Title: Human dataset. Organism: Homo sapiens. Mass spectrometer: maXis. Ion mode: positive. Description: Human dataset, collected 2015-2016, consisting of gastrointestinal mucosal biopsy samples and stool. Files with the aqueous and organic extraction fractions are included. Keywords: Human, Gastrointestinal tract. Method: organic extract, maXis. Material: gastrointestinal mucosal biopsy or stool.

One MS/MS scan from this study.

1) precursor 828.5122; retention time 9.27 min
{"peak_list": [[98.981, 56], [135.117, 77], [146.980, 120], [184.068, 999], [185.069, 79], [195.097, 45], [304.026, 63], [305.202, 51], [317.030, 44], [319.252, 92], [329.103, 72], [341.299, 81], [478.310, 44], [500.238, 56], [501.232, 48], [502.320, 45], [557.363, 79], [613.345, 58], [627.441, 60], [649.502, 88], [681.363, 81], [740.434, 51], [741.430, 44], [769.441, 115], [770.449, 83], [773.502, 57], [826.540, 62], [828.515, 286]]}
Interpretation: Ion formula probably C45H76NNaO9P+.
